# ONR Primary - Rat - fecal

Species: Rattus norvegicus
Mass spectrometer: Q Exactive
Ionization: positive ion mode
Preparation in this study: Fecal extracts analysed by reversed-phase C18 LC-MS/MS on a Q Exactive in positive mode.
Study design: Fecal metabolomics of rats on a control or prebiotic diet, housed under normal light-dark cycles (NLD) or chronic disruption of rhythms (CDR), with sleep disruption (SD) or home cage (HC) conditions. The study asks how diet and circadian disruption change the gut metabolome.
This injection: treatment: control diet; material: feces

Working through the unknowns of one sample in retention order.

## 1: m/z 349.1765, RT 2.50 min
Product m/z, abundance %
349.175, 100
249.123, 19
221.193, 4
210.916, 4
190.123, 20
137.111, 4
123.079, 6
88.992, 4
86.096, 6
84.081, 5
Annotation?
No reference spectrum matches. No confident formula. By mass alone: 86.096 C5H12N+, 84.081 C5H10N+. Possible markers: 86.096 (leucine or isoleucine immonium), 84.081 (lysine or pipecolate immonium).

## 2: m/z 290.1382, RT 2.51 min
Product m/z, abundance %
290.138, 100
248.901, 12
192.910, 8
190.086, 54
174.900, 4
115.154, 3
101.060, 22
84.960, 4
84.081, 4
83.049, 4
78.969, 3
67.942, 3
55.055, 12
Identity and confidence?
Ion formula probably C16H20NO4+. (p = 0.74).
Peak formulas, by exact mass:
- m/z 290.138 precursor
- m/z 190.086 C11H12NO2+
- m/z 101.060 C5H9O2+
- m/z 84.081 C5H10N+
- m/z 83.049 C5H7O+
- m/z 55.055 C4H7+

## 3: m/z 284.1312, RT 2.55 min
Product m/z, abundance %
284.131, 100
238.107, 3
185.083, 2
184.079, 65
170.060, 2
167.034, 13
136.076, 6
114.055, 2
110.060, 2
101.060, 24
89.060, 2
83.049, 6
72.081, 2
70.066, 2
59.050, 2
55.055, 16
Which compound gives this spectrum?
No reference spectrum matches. Tentative formulas, best first: C14H22NO3S+, score 0.85. Top candidate: [M+H]+ of C14H21NO3S. Assuming C14H22NO3S+: main product ions: 184.079 C9H14NOS+, 136.076 C8H10NO+, 101.060 C5H9O2+, 83.049 C5H7O+, 55.055 C4H7+.

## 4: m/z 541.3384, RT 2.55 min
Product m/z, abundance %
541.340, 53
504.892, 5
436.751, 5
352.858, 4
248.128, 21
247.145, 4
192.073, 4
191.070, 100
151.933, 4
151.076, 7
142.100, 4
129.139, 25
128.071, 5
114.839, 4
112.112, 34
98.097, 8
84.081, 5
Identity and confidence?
Likely formula C30H44N4O5 ([M+H]+, ion C30H45N4O5+). (p = 0.87).
Peak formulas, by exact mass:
- m/z 541.340 precursor
- m/z 248.128 C14H18NO3+
- m/z 191.070 C11H11O3+
- m/z 151.076 C9H11O2+
- m/z 129.139 C7H17N2+
- m/z 128.071 C6H10NO2+
- m/z 112.112 C7H14N+
- m/z 98.097 C6H12N+
- m/z 84.081 C5H10N+

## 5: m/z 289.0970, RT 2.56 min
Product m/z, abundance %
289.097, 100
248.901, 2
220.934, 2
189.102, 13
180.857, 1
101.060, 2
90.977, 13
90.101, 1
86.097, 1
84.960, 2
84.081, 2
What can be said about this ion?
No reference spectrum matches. No confident formula. By mass alone: 101.060 C5H9O2+, 86.097 C5H12N+, 84.081 C5H10N+. Possible markers: 84.081 (lysine or pipecolate immonium).

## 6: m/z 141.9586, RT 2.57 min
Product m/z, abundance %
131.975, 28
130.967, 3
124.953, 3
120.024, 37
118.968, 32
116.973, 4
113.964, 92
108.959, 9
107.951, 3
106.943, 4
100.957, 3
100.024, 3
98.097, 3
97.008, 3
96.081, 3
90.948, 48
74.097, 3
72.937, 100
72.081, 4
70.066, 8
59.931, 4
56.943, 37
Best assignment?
Reads as inorganic or metal-containing ion. (p = 0.80)

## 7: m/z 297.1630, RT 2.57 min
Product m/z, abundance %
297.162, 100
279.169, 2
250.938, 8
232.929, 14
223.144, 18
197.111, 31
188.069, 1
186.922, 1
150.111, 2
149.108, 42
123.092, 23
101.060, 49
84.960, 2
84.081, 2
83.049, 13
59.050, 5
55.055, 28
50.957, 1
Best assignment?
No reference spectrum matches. Tentative formulas, best first: C15H25N2O2S+, score 0.79. Top candidate: [M+H]+ of C15H24N2O2S. Assuming C15H25N2O2S+: fragments: 223.144 C12H19N2O2+, 197.111 C10H17N2S+, 149.108 C9H13N2+, 123.092 C7H11N2+, 101.060 C5H9O2+, 83.049 C5H7O+, 59.050 C3H7O+, 55.055 C4H7+.

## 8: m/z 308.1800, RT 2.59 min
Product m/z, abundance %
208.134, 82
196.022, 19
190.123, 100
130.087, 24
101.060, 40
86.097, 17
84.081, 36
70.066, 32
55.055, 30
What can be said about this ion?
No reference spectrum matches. No confident formula. By mass alone: 130.087 C6H12NO2+, 101.060 C5H9O2+, 86.097 C5H12N+, 84.081 C5H10N+, 70.066 C4H8N+, 55.055 C4H7+. Possible markers: 86.097 (leucine or isoleucine immonium), 84.081 (lysine or pipecolate immonium), 70.066 (proline immonium).

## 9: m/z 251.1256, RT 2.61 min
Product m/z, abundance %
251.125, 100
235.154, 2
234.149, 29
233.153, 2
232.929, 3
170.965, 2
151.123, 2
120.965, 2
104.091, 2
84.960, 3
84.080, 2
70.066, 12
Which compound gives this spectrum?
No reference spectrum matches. No confident formula. By mass alone: 84.080 C5H10N+, 70.066 C4H8N+. Possible markers: 70.066 (proline immonium).

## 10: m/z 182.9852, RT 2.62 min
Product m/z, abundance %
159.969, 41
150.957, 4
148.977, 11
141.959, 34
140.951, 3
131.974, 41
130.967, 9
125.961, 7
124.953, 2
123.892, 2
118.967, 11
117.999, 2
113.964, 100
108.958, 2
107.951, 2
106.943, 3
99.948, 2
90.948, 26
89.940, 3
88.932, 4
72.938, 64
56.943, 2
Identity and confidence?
Reads as inorganic or metal-containing ion. (p = 0.80)

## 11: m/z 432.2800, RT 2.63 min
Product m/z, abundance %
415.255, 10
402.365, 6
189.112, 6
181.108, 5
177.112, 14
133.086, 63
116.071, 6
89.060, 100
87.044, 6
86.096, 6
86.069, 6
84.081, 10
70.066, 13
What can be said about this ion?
[M+NH4]+ of C18H38O10, probably Nonaethylene glycol, OCCOCCOCCOCCOCCOCCOCCOCCOCCO. (p = 0.85).
Peak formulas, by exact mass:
- m/z 415.255 C18H39O10+ (loss of NH3)
- m/z 189.112 C9H17O4+
- m/z 181.108 C7H17O5+
- m/z 177.112 C8H17O4+ from *CCOCCOCCOCCO
- m/z 133.086 C6H13O3+ from *CCOCCOCCO
- m/z 89.060 C4H9O2+ from *CCOCCO
- m/z 87.044 C4H7O2+
Chance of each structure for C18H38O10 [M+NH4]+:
- Nonaethylene glycol, OCCOCCOCCOCCOCCOCCOCCOCCOCCO 0.85
- other 0.15

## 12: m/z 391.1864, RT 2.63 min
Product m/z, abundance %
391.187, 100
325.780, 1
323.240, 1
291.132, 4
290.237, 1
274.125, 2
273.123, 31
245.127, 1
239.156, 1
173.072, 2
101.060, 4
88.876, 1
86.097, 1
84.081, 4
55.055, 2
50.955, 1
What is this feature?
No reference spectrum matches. No confident formula. By mass alone: 101.060 C5H9O2+, 84.081 C5H10N+, 55.055 C4H7+.

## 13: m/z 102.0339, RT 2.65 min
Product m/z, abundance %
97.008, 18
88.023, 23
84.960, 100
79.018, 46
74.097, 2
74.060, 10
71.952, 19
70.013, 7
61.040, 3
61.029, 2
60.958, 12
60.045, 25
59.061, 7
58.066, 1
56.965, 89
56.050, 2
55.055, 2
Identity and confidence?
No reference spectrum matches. No confident formula.

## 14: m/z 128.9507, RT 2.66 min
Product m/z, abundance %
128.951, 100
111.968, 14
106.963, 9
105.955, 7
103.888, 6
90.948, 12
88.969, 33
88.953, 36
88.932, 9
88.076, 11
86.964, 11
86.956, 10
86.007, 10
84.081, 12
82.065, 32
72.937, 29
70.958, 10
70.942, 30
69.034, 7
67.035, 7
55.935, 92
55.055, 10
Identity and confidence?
Reads as inorganic or metal-containing ion. (p = 0.80)

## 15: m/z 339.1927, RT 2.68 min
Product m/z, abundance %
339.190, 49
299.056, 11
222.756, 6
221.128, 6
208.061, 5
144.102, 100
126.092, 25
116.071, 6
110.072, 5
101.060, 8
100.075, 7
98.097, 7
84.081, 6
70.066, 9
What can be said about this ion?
Ion formula probably C17H27N2O5+. This scan alone may not settle the call. (p = 0.80).
Peak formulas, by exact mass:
- m/z 339.190 precursor
- m/z 208.061 C10H10NO4+
- m/z 144.102 C7H14NO2+
- m/z 126.092 C7H12NO+
- m/z 116.071 C5H10NO2+
- m/z 101.060 C5H9O2+
- m/z 100.075 C5H10NO+
- m/z 98.097 C6H12N+
- m/z 84.081 C5H10N+
- m/z 70.066 C4H8N+

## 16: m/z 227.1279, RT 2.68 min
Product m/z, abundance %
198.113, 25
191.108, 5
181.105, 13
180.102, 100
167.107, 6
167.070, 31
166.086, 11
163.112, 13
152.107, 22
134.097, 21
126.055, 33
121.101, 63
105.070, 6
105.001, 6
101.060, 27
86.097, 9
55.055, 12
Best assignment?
Ion formula probably C12H19O4+. Another ion of the same compound would help confirm this. Some main peaks are unassigned, so the spectrum may be mixed.

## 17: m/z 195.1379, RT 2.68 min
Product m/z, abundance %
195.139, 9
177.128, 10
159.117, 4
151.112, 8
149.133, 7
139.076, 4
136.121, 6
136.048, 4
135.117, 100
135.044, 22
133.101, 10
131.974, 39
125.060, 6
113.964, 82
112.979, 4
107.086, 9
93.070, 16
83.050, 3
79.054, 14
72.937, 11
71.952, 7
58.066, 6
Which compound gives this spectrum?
Likely formula C12H18O2 ([M+H]+, ion C12H19O2+).

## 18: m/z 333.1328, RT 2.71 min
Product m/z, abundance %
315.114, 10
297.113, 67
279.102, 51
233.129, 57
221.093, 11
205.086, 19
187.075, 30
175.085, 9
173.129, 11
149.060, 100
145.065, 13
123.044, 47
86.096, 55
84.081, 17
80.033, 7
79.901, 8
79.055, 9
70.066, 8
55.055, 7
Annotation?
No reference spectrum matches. No confident formula. Neutral losses: 2 H2O to 297.113, 3 H2O to 279.102, C6H10O4 to 187.075. By mass alone: 123.044 C7H7O2+, 86.096 C5H12N+, 84.081 C5H10N+, 79.055 C6H7+, 70.066 C4H8N+, 55.055 C4H7+. Possible markers: 86.096 (leucine or isoleucine immonium), 84.081 (lysine or pipecolate immonium).

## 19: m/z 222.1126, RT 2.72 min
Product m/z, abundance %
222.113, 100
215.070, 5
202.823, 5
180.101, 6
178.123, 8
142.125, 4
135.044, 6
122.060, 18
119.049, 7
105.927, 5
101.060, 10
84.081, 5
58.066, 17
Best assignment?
Ion formula probably C12H16NO3+. (p = 0.84).
Peak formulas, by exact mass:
- m/z 222.113 precursor
- m/z 180.101 C10H14NO2+ (loss of C2H2O)
- m/z 178.123 C11H16NO+ (loss of CO2)
- m/z 135.044 C8H7O2+ (loss of C4H9NO)
- m/z 122.060 C7H8NO+
- m/z 119.049 C8H7O+
- m/z 101.060 C5H9O2+
- m/z 84.081 C5H10N+
- m/z 58.066 C3H8N+

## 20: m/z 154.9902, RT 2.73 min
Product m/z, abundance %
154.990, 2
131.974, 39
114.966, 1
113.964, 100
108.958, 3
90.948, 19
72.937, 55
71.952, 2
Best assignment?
Reads as inorganic or metal-containing ion. (p = 0.80)

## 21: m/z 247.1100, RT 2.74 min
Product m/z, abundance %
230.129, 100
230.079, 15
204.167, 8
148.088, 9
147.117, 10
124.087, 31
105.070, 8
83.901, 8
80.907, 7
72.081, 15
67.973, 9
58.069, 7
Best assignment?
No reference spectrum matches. No confident formula. By mass alone: 105.070 C8H9+, 72.081 C4H10N+.

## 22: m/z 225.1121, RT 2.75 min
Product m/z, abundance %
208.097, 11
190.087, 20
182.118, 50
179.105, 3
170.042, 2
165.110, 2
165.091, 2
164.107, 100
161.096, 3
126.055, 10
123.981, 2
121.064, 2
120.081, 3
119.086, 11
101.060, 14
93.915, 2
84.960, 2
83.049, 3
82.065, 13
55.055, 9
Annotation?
Ion formula probably C12H17O4+. Another ion of the same compound would help confirm this. Some main peaks are unassigned, so the spectrum may be mixed.
